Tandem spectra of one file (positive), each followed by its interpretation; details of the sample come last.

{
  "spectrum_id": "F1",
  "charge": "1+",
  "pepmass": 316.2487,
  "msms": [[79.055, 7.0, "C6H7+"], [81.071, 8.6, "C6H9+"], [91.055, 8.6, "C7H7+"], [93.071, 8.5, "C7H9+"], [94.066, 5.7], [95.050, 5.6, "C6H7O+"], [95.086, 5.7, "C7H11+"], [108.081, 19.0], [110.097, 17.6], [119.086, 5.7, "C9H11+"], [120.082, 13.6], [121.065, 14.8, "C8H9O+"], [125.096, 12.8, "C8H13O+"], [136.076, 90.0], [137.061, 29.0, "C8H9O2+"], [138.092, 26.7], [148.075, 14.0], [154.087, 19.5, "C8H12NO2+"], [164.071, 100.0], [166.087, 52.6, "C9H12NO2+"], [189.091, 7.5], [229.136, 5.5], [267.065, 6.6], [271.144, 11.9], [281.176, 18.0], [285.076, 7.3], [299.140, 24.0], [316.249, 16.0, "precursor"]]
}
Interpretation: Ion formula probably C17H34NO4+. This spectrum alone may not be enough to confirm it. Confidence 0.63. Eluted at 11.6 min.

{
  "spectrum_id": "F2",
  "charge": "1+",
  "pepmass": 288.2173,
  "msms": [[57.071, 11.9, "C4H9+"], [67.055, 30.7, "C5H7+"], [69.071, 12.2, "C5H9+"], [81.071, 93.8, "C6H9+"], [93.070, 30.6, "C7H9+"], [95.050, 13.6, "C6H7O+"], [95.086, 32.1, "C7H11+"], [99.045, 11.7, "C5H7O2+"], [105.070, 30.7, "C8H9+"], [106.050, 42.9], [107.050, 41.7, "C7H7O+"], [107.086, 36.1, "C8H11+"], [109.065, 13.3, "C7H9O+"], [109.102, 100.0, "C8H13+"], [119.086, 18.7, "C9H11+"], [121.065, 14.9, "C8H9O+"], [127.039, 28.8, "C6H7O3+"], [133.101, 11.4, "C10H13+"], [135.081, 18.4, "C9H11O+"], [159.081, 34.0], [161.096, 12.6], [163.112, 11.6], [183.092, 12.4], [184.169, 11.9], [185.174, 42.0], [235.169, 11.1], [253.180, 33.7, "C15H25O3+ loss of H2O + NH3"], [271.171, 13.9]]
}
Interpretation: Ion formula probably C15H30NO4+. Confidence 0.84. Eluted at 11.6 min.

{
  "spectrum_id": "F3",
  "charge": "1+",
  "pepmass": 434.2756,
  "msms": [[60.045, 18.1, "C2H6NO+"], [79.055, 6.7, "C6H7+"], [81.071, 7.4, "C6H9+"], [88.040, 5.9, "C3H6NO2+"], [106.051, 36.4, "C3H8NO3+"], [107.050, 12.8, "C7H7O+"], [107.086, 5.4, "C8H11+"], [125.097, 11.6, "C8H13O+"], [127.040, 6.4, "C6H7O3+"], [145.065, 6.6, "C10H9O+"], [167.071, 47.4, "C9H11O3+"], [173.060, 5.3, "C11H9O2+"], [181.050, 100.0, "C9H9O4+"], [187.076, 7.7, "C12H11O2+"], [201.055, 6.6, "C12H9O3+"], [218.058, 6.1], [219.102, 6.2, "C13H15O3+"], [233.082, 47.4, "C13H13O4+"], [251.092, 6.1], [263.093, 20.1], [275.202, 7.9, "C18H27O2+"], [380.245, 19.3, "C21H34NO5+ loss of 3 H2O"], [381.247, 5.7], [387.145, 10.0], [398.255, 13.1, "C21H36NO6+ loss of 2 H2O"], [399.145, 10.0], [416.264, 8.3], [417.156, 46.6]]
}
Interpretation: Ion formula probably C21H40NO8+. Confidence 0.64. Eluted at 11.6 min.

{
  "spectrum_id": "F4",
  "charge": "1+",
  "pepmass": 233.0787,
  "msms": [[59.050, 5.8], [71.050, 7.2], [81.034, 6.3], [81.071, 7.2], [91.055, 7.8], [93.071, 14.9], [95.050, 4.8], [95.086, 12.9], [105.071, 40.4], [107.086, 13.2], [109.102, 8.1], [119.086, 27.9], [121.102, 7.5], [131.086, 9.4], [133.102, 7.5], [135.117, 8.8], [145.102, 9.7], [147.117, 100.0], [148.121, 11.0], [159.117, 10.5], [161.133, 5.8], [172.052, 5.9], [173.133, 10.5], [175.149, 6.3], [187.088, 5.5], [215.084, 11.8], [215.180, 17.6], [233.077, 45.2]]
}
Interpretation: Ion formula probably C11H14NaO4+. Another ion of the same compound would help confirm this. Eluted at 11.6 min.

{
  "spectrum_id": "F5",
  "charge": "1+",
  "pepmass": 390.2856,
  "msms": [[57.071, 7.3, "C4H9+"], [69.034, 4.0, "C4H5O+"], [71.086, 13.9, "C5H11+"], [81.034, 3.7], [85.029, 5.6, "C4H5O2+"], [91.055, 3.4], [107.049, 3.8], [109.029, 6.2, "C6H5O2+"], [123.045, 15.7, "C7H7O2+"], [127.040, 6.1, "C6H7O3+"], [137.060, 32.6, "C8H9O2+"], [140.047, 3.4], [149.024, 100.0, "C8H5O3+"], [151.039, 16.7, "C8H7O3+"], [152.043, 8.0], [153.055, 6.1, "C8H9O3+"], [167.035, 15.2, "C8H7O4+"], [167.071, 5.9, "C9H11O3+"], [169.086, 12.2, "C9H13O3+"], [178.063, 7.3], [179.067, 8.1], [183.066, 32.1, "C9H11O4+"], [187.060, 3.8], [196.073, 5.4], [197.077, 4.6], [203.108, 9.1, "C13H15O2+"], [205.071, 4.0, "C8H13O6+"], [373.166, 10.3]]
}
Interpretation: Ion formula probably C20H40NO6+. This spectrum alone may not be enough to confirm it. Confidence 0.65. Eluted at 11.6 min.

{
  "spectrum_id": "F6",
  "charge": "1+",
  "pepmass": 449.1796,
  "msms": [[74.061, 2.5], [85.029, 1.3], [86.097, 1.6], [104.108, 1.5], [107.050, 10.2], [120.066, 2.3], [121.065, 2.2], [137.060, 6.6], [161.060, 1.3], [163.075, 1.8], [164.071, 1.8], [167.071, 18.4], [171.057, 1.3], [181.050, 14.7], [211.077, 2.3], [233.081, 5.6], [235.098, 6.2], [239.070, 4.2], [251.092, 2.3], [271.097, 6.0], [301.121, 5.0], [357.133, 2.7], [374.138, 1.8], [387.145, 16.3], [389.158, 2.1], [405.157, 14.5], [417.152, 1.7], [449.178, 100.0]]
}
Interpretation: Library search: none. No confident formula. By mass alone: 121.065 C8H9O+, 120.066 C4H10NO3+, 107.050 C7H7O+, 104.108 C5H14NO+, 86.097 C5H12N+, 85.029 C4H5O2+. Eluted at 11.6 min.

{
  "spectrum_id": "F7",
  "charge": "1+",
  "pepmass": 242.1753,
  "msms": [[67.055, 1.4], [70.066, 21.7, "C4H8N+"], [71.050, 3.4, "C4H7O+"], [71.069, 1.0], [81.034, 2.6, "C5H5O+"], [81.070, 1.2], [91.055, 1.3], [95.086, 5.2, "C7H11+"], [98.061, 1.2], [102.092, 1.3], [109.102, 1.2], [142.087, 1.6], [182.155, 46.4, "C11H20NO+ loss of C2H4O2"], [183.158, 6.3], [189.103, 1.7], [197.097, 1.6], [207.114, 2.0], [211.076, 1.8], [224.165, 1.8], [225.091, 1.9], [225.125, 1.7], [242.176, 100.0, "precursor"]]
}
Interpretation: Ion C13H24NO3+, likely [M+H]+ of C13H23NO3; structure open. Confidence 0.74. Eluted at 11.6 min.

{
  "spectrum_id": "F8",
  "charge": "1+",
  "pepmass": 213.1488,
  "msms": [[67.055, 11.1, "C5H7+"], [69.071, 8.7, "C5H9+"], [70.066, 8.8], [71.050, 10.5, "C4H7O+"], [71.086, 59.6, "C5H11+"], [79.055, 26.3, "C6H7+"], [81.034, 7.9, "C5H5O+"], [81.071, 17.2, "C6H9+"], [83.086, 9.9, "C6H11+"], [88.076, 100.0], [89.080, 6.4], [93.071, 19.5, "C7H9+"], [95.086, 10.2, "C7H11+"], [97.066, 9.3, "C6H9O+"], [99.081, 58.4, "C6H11O+"], [107.086, 15.1, "C8H11+"], [109.102, 17.1, "C8H13+"], [114.056, 8.6], [121.102, 12.2, "C9H13+ loss of C3H8O3"], [135.117, 10.8, "C10H15+ loss of C2H6O3"], [149.096, 6.2, "C10H13O+ loss of C2H8O2"], [149.133, 22.0, "C11H17+ loss of CH2O2 + H2O"], [167.143, 15.7, "C11H19O+ loss of CH2O2"], [177.128, 7.2, "C12H17O+ loss of 2 H2O"], [177.164, 6.4], [195.139, 36.8, "C12H19O2+ loss of H2O"], [195.175, 7.0], [196.144, 6.4]]
}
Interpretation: Ion C12H21O3+, likely [M+H]+ of C12H20O3; structure open. Confidence 0.87. Eluted at 11.6 min.

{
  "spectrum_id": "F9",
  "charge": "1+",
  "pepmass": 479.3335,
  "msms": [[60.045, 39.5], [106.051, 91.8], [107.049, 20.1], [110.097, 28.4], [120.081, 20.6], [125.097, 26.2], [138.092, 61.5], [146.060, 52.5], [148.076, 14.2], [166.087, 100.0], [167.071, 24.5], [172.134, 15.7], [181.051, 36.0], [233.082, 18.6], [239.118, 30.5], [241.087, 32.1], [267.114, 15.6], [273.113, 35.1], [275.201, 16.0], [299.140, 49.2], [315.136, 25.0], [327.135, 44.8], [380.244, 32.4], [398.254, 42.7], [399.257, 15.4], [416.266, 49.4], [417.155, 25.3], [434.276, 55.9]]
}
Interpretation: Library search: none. Candidate ion formulas, none certain: C23H47N2O8+, score 0.24. Precursor loses C2H7N to 434.276. By mass alone: 172.134 C9H18NO2+, 167.071 C9H11O3+, 146.060 C9H8NO+, 138.092 C8H12NO+, 125.097 C8H13O+, 120.081 C8H10N+, 110.097 C7H12N+, 107.049 C7H7O+, 106.051 C3H8NO3+. Commonly read as 120.081 (phenylalanine immonium), though other structures fit. Eluted at 11.6 min.

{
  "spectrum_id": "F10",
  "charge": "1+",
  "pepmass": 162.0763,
  "msms": [[56.050, 4.0, "C3H6N+"], [58.030, 13.7, "C2H4NO+"], [60.045, 42.0, "C2H6NO+"], [61.029, 4.0], [69.034, 9.1, "C4H5O+ loss of C2H7NO3"], [70.066, 3.6], [72.045, 6.2, "C3H6NO+ loss of C3H6O3"], [80.050, 6.1, "C5H6N+ loss of CH6O4"], [81.034, 6.1, "C5H5O+ loss of CH7NO3"], [84.045, 11.9, "C4H6NO+ loss of C2H6O3"], [85.029, 39.1, "C4H5O2+ loss of C2H7NO2"], [86.024, 32.6, "C3H4NO2+ loss of C3H8O2"], [93.070, 4.2], [97.029, 9.2, "C5H5O2+ loss of CH7NO2"], [98.061, 23.9, "C5H8NO+ loss of CH2O2 + H2O"], [99.045, 6.4, "C5H7O2+ loss of CH5NO2"], [103.055, 51.9], [107.050, 5.4], [107.086, 5.8], [116.071, 24.5, "C5H10NO2+ loss of CH2O2"], [121.102, 4.4], [126.055, 27.3, "C6H8NO2+ loss of 2 H2O"], [127.040, 4.7, "C6H7O3+ loss of H2O + NH3"], [131.050, 100.0], [144.066, 85.2, "C6H10NO3+ loss of H2O"], [145.069, 8.3], [145.102, 4.3], [162.076, 44.9, "precursor"]]
}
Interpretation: The ion is C6H12NO4+. Confidence 1.00. Eluted at 11.6 min.
Candidates, with the chance of each: 2-amino-3,4,5,6-tetrahydroxyhexanal, NC(C=O)C(O)C(O)C(O)CO as [M+H-H2O]+ (0.11) | Glucosamine, NC1C(O)OC(CO)C(O)C1O as [M+H-H2O]+ (0.05) | 3-amino-2,3-dideoxy-scyllo-inosose, NC1CC(=O)C(O)C(O)C1O as [M+H]+ (0.03) | none of these (0.81)

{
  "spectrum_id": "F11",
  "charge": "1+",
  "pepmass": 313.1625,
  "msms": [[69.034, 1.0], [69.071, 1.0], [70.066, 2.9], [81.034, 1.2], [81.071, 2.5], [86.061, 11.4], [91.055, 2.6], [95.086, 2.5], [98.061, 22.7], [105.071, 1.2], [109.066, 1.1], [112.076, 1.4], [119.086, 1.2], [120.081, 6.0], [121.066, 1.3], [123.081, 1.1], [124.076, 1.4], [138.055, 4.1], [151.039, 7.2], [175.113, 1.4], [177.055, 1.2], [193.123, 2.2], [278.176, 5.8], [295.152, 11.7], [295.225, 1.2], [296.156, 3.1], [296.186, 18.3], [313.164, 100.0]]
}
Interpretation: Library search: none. No confident formula. Precursor loses H2O to 295.152. By mass alone: 138.055 C7H8NO2+, 124.076 C7H10NO+, 121.066 C8H9O+, 120.081 C8H10N+, 119.086 C9H11+, 112.076 C6H10NO+, 105.071 C8H9+, 98.061 C5H8NO+, 95.086 C7H11+, 91.055 C7H7+, 86.061 C4H8NO+, 81.071 C6H9+, 70.066 C4H8N+. Commonly read as 120.081 (phenylalanine immonium), though other structures fit. Eluted at 11.6 min.

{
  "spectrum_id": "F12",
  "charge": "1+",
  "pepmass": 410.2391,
  "msms": [[69.034, 3.9], [70.066, 100.0], [71.069, 6.6], [71.086, 8.5, "C5H11+"], [81.034, 4.2, "C5H5O+"], [85.029, 20.5, "C4H5O2+"], [87.008, 4.4, "C3H3O3+"], [99.081, 11.8, "C6H11O+"], [105.019, 12.8, "C3H5O4+"], [107.050, 6.8, "C7H7O+"], [109.029, 3.4], [120.081, 27.6], [127.039, 11.7, "C6H7O3+"], [127.112, 7.2, "C8H15O+"], [145.049, 3.7], [145.123, 39.8, "C8H17O2+"], [167.071, 3.3], [187.038, 8.6], [195.139, 8.9, "C12H19O2+"], [201.053, 13.7], [213.149, 31.8, "C12H21O3+"], [216.040, 18.9], [217.134, 4.3], [245.130, 11.2], [250.046, 6.7], [263.139, 30.5], [292.227, 24.5], [348.218, 4.3]]
}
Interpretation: Ion formula probably C18H36NO9+. Confidence 0.88. Eluted at 11.6 min.

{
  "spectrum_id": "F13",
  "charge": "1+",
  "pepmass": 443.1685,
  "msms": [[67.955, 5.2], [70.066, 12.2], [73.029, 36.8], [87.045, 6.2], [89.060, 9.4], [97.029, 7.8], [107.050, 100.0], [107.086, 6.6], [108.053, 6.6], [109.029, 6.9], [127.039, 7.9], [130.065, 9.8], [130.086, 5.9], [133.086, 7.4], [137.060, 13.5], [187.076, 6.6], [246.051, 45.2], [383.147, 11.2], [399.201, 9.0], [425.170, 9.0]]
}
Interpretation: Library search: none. No confident formula. By mass alone: 130.065 C9H8N+, 127.039 C6H7O3+, 109.029 C6H5O2+, 107.086 C8H11+, 107.050 C7H7O+, 97.029 C5H5O2+, 89.060 C4H9O2+, 87.045 C4H7O2+, 73.029 C3H5O2+, 70.066 C4H8N+. Eluted at 11.6 min.

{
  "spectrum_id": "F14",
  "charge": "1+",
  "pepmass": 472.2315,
  "msms": [[70.066, 4.3, "C4H8N+"], [84.082, 7.0, "C5H10N+"], [85.029, 6.2, "C4H5O2+"], [86.097, 4.0, "C5H12N+"], [86.990, 3.7], [107.050, 21.8, "C7H7O+"], [119.086, 3.8, "C9H11+"], [132.982, 4.4], [137.060, 15.1, "C8H9O2+"], [145.029, 5.9, "C9H5O2+"], [177.055, 19.7, "C10H9O3+"], [209.078, 3.5], [268.930, 3.5], [387.201, 6.0], [472.231, 100.0, "precursor"]]
}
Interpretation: Ion formula probably C21H39KNO8+. Another ion of the same compound would help confirm this. Confidence 0.60. Eluted at 11.6 min.

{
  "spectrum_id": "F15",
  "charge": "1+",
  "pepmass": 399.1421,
  "msms": [[60.045, 31.2], [73.029, 60.2, "C3H5O2+"], [79.055, 10.0, "C6H7+"], [81.071, 24.5, "C6H9+"], [83.050, 9.9, "C5H7O+"], [85.029, 10.4, "C4H5O2+"], [89.060, 24.0, "C4H9O2+"], [93.071, 14.4, "C7H9+"], [95.086, 21.5, "C7H11+"], [105.071, 8.4, "C8H9+"], [106.050, 27.5], [107.050, 10.0, "C7H7O+"], [107.086, 11.9, "C8H11+"], [119.086, 9.1, "C9H11+"], [125.096, 8.1, "C8H13O+"], [137.060, 23.9, "C8H9O2+"], [145.101, 9.1, "C11H13+"], [151.112, 8.9, "C10H15O+"], [161.060, 8.9, "C10H9O2+"], [167.071, 26.0, "C9H11O3+"], [204.076, 30.9, "C10H13NaO3+•"], [219.175, 8.3], [297.113, 8.3], [327.200, 14.0], [364.250, 11.3], [381.246, 11.4], [382.260, 13.2], [399.144, 100.0, "precursor"]]
}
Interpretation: Ion C20H24NaO7+, likely [M+Na]+ of C20H24O7; structure open. Confidence 0.82. Eluted at 11.6 min.

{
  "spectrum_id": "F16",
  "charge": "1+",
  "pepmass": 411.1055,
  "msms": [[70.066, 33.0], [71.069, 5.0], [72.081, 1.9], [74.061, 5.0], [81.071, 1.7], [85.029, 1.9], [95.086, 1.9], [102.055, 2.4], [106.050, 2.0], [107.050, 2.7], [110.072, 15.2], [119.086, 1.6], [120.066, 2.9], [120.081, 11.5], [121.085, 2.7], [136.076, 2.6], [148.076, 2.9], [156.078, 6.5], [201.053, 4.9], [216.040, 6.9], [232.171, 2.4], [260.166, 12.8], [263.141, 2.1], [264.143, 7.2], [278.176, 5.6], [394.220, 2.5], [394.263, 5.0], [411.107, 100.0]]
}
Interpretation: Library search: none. No confident formula. By mass alone: 156.078 C6H10N3O2+, 148.076 C9H10NO+, 136.076 C8H10NO+, 120.081 C8H10N+, 120.066 C4H10NO3+, 110.072 C5H8N3+, 107.050 C7H7O+, 106.050 C3H8NO3+, 102.055 C4H8NO2+, 95.086 C7H11+, 85.029 C4H5O2+, 81.071 C6H9+, 74.061 C3H8NO+, 72.081 C4H10N+. Commonly read as 120.081 (phenylalanine immonium), 110.072 (histidine immonium), though other structures fit. Eluted at 11.6 min.

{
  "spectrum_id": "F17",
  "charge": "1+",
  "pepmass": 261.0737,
  "msms": [[67.055, 4.5, "C5H7+"], [69.034, 3.8, "C4H5O+"], [79.055, 4.2, "C6H7+"], [80.050, 4.7], [81.070, 4.9, "C6H9+"], [90.056, 6.9], [91.055, 4.8, "C7H7+"], [93.071, 6.9, "C7H9+"], [107.050, 5.6, "C7H7O+"], [107.086, 5.1, "C8H11+"], [108.045, 20.7], [110.891, 3.6], [119.087, 5.2, "C9H11+"], [121.102, 4.7, "C9H13+"], [126.055, 16.8], [133.102, 3.9, "C10H13+"], [138.056, 4.3], [143.087, 4.5, "C11H11+"], [149.024, 20.7, "C8H5O3+"], [181.050, 16.9, "C9H9O4+ loss of C3H5NaO"], [215.068, 7.8], [216.149, 4.9], [244.098, 24.6], [261.074, 100.0, "precursor"]]
}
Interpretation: Ion formula probably C12H14NaO5+. May be an in-source fragment. Confidence 0.65. Eluted at 11.6 min.

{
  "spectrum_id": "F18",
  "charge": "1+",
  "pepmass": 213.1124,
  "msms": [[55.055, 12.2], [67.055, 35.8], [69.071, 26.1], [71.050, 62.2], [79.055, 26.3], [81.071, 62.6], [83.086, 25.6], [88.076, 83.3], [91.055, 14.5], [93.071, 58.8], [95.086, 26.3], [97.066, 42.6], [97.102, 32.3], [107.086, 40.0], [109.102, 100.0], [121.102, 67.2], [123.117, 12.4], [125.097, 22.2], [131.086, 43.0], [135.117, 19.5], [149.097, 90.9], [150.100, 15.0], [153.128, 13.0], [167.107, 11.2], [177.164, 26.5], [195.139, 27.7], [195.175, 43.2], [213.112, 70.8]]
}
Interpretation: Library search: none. No confident formula. Precursor loses CH2O2 to 167.107, CH2O2 + H2O to 149.097, C5H8O4 to 81.071, C6H10O4 to 67.055. By mass alone: 153.128 C10H17O+, 149.097 C10H13O+, 135.117 C10H15+, 125.097 C8H13O+, 123.117 C9H15+, 121.102 C9H13+, 109.102 C8H13+, 107.086 C8H11+, 97.102 C7H13+, 97.066 C6H9O+, 95.086 C7H11+, 93.071 C7H9+, 91.055 C7H7+, 88.076 C4H10NO+, 83.086 C6H11+, 81.071 C6H9+, 79.055 C6H7+. Eluted at 11.6 min.

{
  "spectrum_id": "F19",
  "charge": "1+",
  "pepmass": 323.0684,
  "msms": [[98.985, 39.3, "H4O4P+"], [152.063, 2.5], [154.078, 9.3], [165.070, 24.7, "C13H9+"], [166.077, 7.2], [167.086, 31.4, "C13H11+"], [168.089, 4.8], [169.102, 5.1, "C13H13+"], [179.086, 2.4], [181.065, 2.3], [182.073, 16.8, "C13H10O+•"], [183.078, 2.7], [194.073, 2.3], [197.097, 100.0, "C14H13O+"], [198.100, 15.5], [210.068, 13.6, "C14H10O2+•"], [211.074, 3.4], [225.092, 96.7, "C15H13O2+ loss of H3PO4"], [226.095, 14.6], [243.102, 12.1, "C15H15O3+ loss of HPO3"], [244.105, 2.0], [305.058, 16.2, "C15H14O5P+ loss of H2O"], [306.061, 2.8], [323.069, 92.8, "precursor"]]
}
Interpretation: Ion formula probably C15H16O6P+. Confidence 0.79. Eluted at 11.6 min.

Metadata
Source: Cyrtopodium glutiniferum
Acquired on: Q Exactive Plus
Study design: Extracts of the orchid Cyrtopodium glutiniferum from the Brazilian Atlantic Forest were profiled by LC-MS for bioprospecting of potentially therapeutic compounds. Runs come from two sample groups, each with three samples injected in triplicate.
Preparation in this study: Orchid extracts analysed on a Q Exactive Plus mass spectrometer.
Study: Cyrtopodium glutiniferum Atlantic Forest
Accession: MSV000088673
